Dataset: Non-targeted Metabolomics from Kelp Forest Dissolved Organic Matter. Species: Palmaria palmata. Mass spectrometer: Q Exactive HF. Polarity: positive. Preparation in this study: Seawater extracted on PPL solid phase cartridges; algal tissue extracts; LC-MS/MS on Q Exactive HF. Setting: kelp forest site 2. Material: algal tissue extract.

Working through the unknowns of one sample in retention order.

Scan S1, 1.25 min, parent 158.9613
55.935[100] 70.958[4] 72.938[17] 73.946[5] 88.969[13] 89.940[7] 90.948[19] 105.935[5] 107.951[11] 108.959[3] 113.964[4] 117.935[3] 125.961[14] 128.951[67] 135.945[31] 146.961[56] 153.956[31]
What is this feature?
Likely inorganic or metal-containing ion.

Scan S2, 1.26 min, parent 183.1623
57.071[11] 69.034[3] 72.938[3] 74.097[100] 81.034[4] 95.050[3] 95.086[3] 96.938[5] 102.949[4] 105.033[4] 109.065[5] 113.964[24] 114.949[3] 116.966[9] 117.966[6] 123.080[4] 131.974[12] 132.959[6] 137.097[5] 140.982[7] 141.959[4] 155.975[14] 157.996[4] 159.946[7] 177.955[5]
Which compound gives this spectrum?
By mass alone: 74.097 C4H12N+. No confident formula. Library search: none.

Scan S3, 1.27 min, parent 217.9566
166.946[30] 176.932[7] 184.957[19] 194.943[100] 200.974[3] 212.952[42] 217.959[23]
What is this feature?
Likely inorganic or metal-containing ion.

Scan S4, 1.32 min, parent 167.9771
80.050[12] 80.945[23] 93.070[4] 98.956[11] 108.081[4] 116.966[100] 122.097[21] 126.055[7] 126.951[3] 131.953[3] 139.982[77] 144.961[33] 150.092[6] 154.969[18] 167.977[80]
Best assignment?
Likely inorganic or metal-containing ion.

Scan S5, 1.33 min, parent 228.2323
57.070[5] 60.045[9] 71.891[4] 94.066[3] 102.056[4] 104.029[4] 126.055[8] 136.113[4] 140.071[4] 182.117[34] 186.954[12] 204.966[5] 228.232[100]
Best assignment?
Tentative composition C14H30NO+.

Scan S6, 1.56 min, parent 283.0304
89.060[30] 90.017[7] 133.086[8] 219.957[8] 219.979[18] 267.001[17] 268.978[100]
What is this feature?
Likely inorganic or metal-containing ion. This scan alone may not settle the call.

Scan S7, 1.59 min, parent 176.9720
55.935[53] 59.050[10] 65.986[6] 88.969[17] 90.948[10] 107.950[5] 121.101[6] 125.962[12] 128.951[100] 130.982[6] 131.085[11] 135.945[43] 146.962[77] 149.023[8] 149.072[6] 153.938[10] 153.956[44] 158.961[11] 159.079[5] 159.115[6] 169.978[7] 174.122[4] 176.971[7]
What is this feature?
Likely inorganic or metal-containing ion.

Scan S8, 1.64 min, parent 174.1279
100.057[3] 111.092[2] 114.072[2] 118.065[8][C8H8N+ (loss of C4H8)] 132.081[24][C9H10N+ (loss of C3H6)] 144.082[3][C10H10N+ (loss of C2H6)] 145.088[5][C10H11N+•] 158.097[3][C11H12N+ (loss of CH4)] 159.104[10][C11H13N+•] 174.128[100][C12H16N+ (precursor)]
Best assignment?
Tentatively 2,2,4-Trimethyl-1,2-dihydroquinoline, CC1=CC(C)(C)Nc2ccccc21 (C12H15N, [M+H]+). Likely class: Quinolines and derivatives.
Chance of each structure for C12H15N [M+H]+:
  2,2,4-Trimethyl-1,2-dihydroquinoline, CC1=CC(C)(C)Nc2ccccc21, p=58%
  something else, p=42%
